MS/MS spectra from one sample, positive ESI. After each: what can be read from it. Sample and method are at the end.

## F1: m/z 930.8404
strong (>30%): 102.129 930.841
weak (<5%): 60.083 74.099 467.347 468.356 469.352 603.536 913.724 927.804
Tentative composition C59H112NO6+. A better scan would help confirm this. RT 10.2 min.

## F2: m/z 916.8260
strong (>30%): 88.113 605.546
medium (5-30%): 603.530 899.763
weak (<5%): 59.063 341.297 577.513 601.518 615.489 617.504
Tentative composition C58H110NO6+. RT 10.3 min.
Fragment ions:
- 605.546 C39H73O4+

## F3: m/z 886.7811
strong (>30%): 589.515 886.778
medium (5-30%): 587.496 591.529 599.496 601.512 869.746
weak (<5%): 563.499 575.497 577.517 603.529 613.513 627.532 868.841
Ion formula C56H104NO6+; adduct and structure open. A better scan would help confirm this. RT 10.4 min.

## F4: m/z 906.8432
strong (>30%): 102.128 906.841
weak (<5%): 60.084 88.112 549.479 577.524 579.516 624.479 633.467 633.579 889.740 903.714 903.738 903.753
Tentative composition C57H112NO6+. A better scan would help confirm this. Estimated probability 0.81. RT 10.4 min.

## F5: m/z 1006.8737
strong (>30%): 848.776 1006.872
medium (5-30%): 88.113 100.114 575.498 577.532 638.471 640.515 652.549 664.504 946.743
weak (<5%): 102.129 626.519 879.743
Tentative composition C65H116NO6+. Estimated probability 0.80. RT 10.4 min.
Fragment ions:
- 1006.872 C65H116NO6+ (precursor)
- 879.743 C57H99O6+ loss of C8H17N
- 848.776 C53H102NO6+ loss of C12H14
- 664.504 C43H68O5+•
- 652.549 C39H74NO6+
- 577.532 C41H69O+

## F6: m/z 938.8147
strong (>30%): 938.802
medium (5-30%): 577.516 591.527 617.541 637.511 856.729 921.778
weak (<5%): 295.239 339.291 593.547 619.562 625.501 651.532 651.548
Ion formula C60H108NO6+; adduct and structure open. Class: Glycerolipids. A better scan would help confirm this. Estimated probability 0.96. RT 10.6 min.
Fragment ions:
- 856.729 C58H96O4+•
- 651.548 C39H73NO6+•
- 651.532 C43H71O4+
- 619.562 C40H75O4+
- 617.541 C39H71NO4+•
- 593.547 C38H73O4+
- 577.516 C37H69O4+
- 339.291 C21H39O3+

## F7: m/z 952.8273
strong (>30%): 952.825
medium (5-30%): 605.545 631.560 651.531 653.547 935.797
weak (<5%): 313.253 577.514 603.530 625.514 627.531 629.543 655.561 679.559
Ion formula C61H110NO6+; adduct and structure open. RT 10.7 min.

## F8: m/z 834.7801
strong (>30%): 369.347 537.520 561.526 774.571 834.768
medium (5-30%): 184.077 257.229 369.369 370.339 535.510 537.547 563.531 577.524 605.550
Ion formula C53H104NO5+; adduct and structure open. A better scan would help confirm this. RT 10.8 min.

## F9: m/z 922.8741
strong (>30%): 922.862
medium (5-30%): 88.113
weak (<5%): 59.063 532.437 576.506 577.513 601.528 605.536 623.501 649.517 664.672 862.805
Tentative composition C58H116NO6+. Estimated probability 0.72. RT 10.9 min.

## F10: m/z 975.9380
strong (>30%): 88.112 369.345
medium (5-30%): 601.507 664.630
Tentative composition C62H123N2O5+. Estimated probability 0.64. RT 11.0 min.
Possible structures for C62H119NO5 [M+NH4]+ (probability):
- CCCCCCCCC=CCCCCCCCC(=O)OCCCCCCCCCCCCCCCCCCCCCCCCCC(=O)NC(CO)C(O)C=CCCCCCCCCCCCCC: 34%
- not listed: 66%
Fragment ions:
- 369.345 C22H45N2O2+
- 88.112 C5H14N+

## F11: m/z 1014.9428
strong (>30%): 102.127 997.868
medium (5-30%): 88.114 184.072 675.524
Tentative composition C65H124NO6+. A better scan would help confirm this. RT 11.0 min.

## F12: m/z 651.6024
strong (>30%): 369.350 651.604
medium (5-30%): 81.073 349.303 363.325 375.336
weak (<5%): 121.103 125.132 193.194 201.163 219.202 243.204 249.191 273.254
Probably CE 18:1, C45H78O2, as [M+H]+. A better scan would help confirm this. Estimated probability 0.74. RT 11.0 min.
Fragment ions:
- 651.604 C45H79O2+ (precursor)
- 369.350 C27H45+
- 363.325 C24H43O2+
- 201.163 C15H21+

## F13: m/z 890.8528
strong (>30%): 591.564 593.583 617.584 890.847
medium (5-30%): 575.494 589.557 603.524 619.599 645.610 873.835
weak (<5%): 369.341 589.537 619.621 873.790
Ion formula C57H112NO5+; adduct and structure open. Class: Glycerolipids. Estimated probability 0.99. RT 11.3 min.
Fragment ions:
- 890.847 C57H112NO5+ (precursor)
- 645.610 C42H79NO3+•
- 619.599 C41H79O3+
- 617.584 C41H77O3+
- 593.583 C39H77O3+
- 589.557 C39H73O3+

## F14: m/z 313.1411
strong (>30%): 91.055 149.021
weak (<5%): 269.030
[M+H]+ of C19H20O4; a weak lead is Benzyl butyl phthalate, CCCCOC(=O)c1ccccc1C(=O)OCc1ccccc1 or something close to it. RT 11.3 min.

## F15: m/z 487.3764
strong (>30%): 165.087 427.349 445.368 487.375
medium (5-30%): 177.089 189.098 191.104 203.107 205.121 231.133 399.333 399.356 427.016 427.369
Precursor loses C2H2O to 445.368. No confident formula. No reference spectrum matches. RT 11.5 min.

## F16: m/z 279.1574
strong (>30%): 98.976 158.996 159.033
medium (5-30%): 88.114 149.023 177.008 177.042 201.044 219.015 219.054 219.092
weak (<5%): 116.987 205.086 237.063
Probably not a sample metabolite as such: calcium adduct ion, CaC10H27N2O4+. Estimated probability 0.73. RT 11.6 min.

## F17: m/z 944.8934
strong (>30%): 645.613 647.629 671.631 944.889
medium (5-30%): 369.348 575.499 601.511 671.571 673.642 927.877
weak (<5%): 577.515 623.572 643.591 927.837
No confident formula. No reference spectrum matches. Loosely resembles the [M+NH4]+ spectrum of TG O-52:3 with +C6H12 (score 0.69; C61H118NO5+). RT 11.6 min.

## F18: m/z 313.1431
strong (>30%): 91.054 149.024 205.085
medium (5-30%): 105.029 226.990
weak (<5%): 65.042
By mass alone: 91.054 C7H7+. Tentative formulas, best first: C19H21O4+, score 0.42. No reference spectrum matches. RT 11.7 min.

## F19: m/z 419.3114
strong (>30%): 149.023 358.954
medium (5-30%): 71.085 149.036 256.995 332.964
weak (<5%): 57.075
Tentative composition C26H43O4+. A better scan would help confirm this. RT 11.7 min.

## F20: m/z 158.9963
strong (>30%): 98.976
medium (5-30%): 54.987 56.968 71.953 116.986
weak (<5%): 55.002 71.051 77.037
Likely inorganic or metal-containing ion. Estimated probability 0.80. RT 11.8 min.

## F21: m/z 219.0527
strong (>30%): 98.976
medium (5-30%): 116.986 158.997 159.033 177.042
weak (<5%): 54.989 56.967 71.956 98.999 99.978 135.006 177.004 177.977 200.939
Likely metal adduct ion. Estimated probability 0.60. RT 11.8 min.

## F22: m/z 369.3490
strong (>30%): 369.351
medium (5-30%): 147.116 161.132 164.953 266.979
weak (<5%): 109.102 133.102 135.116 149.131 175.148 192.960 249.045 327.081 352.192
Ion formula C27H45+; adduct and structure open. A better scan would help confirm this. RT 12.6 min.

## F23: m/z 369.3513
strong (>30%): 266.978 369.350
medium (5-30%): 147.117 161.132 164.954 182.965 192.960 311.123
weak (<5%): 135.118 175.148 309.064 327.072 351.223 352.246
By mass alone: 147.117 C11H15+, 135.118 C10H15+. No confident formula. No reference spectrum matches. RT 13.5 min.

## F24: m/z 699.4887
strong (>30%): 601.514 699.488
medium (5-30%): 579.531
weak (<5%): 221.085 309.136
Tentatively the lipid PA 34:0 (C37H73O8P, [M+Na]+). Estimated probability 0.70. RT 14.1 min.
Fragment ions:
- 699.488 C37H73NaO8P+ (precursor)
- 601.514 C37H70NaO4+ loss of H3PO4
- 579.531 C35H72NaO4+ loss of C2HO4P

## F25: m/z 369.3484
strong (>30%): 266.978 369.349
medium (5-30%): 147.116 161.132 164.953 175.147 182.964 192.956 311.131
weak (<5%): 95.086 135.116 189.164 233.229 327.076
Tentative composition C27H45+. This spectrum alone may not be enough to confirm it. RT 14.4 min.

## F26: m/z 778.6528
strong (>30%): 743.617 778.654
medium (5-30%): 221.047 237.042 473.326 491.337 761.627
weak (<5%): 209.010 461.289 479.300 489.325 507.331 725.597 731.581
Precursor loses NH3 to 761.627, H2O + NH3 to 743.617. No confident formula. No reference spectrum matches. RT 14.5 min.

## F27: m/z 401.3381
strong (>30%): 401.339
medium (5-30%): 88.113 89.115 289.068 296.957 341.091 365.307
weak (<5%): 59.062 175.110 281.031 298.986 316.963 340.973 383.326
Tentative composition C27H45O2+. This spectrum alone may not be enough to confirm it. RT 15.8 min.

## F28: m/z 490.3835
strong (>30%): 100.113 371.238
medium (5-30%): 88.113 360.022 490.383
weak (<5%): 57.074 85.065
By mass alone: 100.113 C6H14N+, 88.113 C5H14N+. No confident formula. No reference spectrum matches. RT 16.3 min.

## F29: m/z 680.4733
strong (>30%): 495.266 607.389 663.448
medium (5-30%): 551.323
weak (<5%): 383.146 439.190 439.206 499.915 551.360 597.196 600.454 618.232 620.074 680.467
Precursor loses NH3 to 663.448. Tentative formulas, best first: C35H70NO9S+, score 0.16. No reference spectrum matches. RT 16.5 min.

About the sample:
Source: Homo sapiens
Clinical group: control
Material: plasma
Data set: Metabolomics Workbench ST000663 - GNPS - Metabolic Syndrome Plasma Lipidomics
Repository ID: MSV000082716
